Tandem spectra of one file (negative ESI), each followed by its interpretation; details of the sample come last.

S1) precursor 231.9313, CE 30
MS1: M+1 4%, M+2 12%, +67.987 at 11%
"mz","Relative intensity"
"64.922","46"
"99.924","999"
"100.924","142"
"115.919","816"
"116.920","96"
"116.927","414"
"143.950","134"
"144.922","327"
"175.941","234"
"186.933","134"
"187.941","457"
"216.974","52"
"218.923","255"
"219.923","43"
Reads as inorganic or metal-containing ion. Estimated probability 0.80. Retention time: 1992 s.

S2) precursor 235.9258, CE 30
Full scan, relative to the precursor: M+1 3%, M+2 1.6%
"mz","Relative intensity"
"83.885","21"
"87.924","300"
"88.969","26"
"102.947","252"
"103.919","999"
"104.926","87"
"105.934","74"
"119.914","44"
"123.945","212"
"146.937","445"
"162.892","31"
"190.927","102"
Reads as inorganic or metal-containing ion. Estimated probability 0.80. Retention time: 2055 s.

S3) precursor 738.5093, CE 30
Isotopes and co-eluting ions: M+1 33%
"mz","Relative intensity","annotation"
"53.004","30",""
"64.010","37",""
"66.966","34",""
"187.210","38",""
"279.233","999","C18H31O2-"
"280.237","144",""
"619.728","43",""
"632.581","40",""
"738.501","84","C41H73NO8P- precursor"
Likely formula C41H74NO8P ([M-H]-, ion C41H73NO8P-). Class: Glycerophospholipids. This scan alone may not settle the call. Estimated probability 0.92. Retention time: 1942 s.

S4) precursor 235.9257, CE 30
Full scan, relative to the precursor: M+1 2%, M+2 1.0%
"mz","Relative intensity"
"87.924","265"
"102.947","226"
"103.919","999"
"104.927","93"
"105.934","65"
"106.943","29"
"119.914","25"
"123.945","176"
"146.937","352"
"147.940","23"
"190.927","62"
Reads as inorganic or metal-containing ion. Estimated probability 0.80. Retention time: 1937 s.

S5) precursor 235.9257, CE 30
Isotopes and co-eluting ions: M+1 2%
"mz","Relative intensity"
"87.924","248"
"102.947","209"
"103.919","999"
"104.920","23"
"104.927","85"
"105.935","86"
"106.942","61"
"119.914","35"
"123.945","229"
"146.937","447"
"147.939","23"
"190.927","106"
Reads as inorganic or metal-containing ion. Estimated probability 0.80. Retention time: 2004 s.

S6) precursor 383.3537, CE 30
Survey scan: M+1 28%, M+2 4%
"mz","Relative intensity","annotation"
"77.996","43",""
"104.864","55",""
"239.052","62",""
"249.240","53",""
"337.348","388","C23H45O- loss of CH2O2"
"338.354","117",""
"383.354","999","C24H47O3- precursor"
The ion is C24H47O3-. Class: Fatty Acyls. This scan alone may not settle the call. Estimated probability 0.98. Retention time: 1912 s.

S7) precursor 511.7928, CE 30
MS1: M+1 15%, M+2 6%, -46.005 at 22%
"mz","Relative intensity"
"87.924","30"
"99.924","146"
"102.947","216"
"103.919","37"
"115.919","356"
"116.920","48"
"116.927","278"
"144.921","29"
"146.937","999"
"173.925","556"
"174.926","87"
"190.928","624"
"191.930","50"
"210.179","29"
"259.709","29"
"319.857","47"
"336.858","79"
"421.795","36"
Reads as inorganic or metal-containing ion. Estimated probability 0.80. Retention time: 1948 s.

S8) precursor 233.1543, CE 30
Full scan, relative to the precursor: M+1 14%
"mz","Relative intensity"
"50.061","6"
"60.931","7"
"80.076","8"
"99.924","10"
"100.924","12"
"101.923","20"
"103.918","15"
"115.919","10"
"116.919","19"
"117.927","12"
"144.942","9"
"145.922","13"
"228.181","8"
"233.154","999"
Reads as inorganic or metal-containing ion. Estimated probability 0.80. Retention time: 1990 s.

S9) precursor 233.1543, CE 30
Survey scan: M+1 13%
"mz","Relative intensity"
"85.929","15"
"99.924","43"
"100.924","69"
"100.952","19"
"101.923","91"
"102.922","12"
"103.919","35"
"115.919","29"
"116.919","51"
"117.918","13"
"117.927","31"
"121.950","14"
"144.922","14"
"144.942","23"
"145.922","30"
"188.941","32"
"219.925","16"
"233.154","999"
Reads as inorganic or metal-containing ion. Estimated probability 0.80. Retention time: 1925 s.

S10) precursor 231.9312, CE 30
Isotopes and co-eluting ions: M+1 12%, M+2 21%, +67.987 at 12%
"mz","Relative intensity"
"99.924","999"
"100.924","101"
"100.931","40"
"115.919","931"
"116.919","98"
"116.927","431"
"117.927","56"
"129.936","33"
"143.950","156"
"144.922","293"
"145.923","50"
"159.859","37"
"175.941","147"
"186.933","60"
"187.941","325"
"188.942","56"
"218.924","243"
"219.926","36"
Reads as inorganic or metal-containing ion. Estimated probability 0.80. Retention time: 1925 s.

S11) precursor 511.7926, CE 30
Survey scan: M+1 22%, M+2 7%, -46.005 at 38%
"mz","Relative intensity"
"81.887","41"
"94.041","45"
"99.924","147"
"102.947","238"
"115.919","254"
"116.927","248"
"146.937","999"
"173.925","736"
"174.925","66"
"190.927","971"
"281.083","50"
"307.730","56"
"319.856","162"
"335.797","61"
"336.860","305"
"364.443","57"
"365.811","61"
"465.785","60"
Reads as inorganic or metal-containing ion. Estimated probability 0.80. Retention time: 1925 s.

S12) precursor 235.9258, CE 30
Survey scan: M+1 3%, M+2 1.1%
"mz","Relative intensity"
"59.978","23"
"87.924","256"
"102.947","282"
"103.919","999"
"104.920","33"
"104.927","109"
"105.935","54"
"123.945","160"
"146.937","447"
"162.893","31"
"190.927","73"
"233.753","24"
Reads as inorganic or metal-containing ion. Estimated probability 0.80. Retention time: 1971 s.

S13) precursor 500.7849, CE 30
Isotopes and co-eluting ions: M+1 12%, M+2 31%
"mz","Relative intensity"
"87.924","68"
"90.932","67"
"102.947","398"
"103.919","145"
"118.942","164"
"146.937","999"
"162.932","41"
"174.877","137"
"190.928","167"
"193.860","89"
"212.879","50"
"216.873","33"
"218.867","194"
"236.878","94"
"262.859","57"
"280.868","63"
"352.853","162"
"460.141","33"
Reads as inorganic or metal-containing ion. Estimated probability 0.80. Retention time: 1948 s.

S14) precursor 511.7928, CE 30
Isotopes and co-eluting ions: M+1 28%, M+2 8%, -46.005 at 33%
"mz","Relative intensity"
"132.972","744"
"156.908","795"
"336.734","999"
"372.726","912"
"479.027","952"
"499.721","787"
Reads as inorganic or metal-containing ion. Estimated probability 0.65. Retention time: 1992 s.

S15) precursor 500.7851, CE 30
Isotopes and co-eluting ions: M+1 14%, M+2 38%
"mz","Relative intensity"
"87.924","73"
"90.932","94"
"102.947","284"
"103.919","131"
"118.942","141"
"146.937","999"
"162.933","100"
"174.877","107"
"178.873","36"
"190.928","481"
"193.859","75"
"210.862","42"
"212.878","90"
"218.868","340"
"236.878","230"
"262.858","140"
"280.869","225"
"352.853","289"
Reads as inorganic or metal-containing ion. Estimated probability 0.80. Retention time: 2001 s.

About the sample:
Species named by the depositors: Reticulitermes speratus
Mass spectrometer: Q Exactive
This injection: tissue: Queen food; isolate: QF_MT552; organism: Reticulitermes speratus
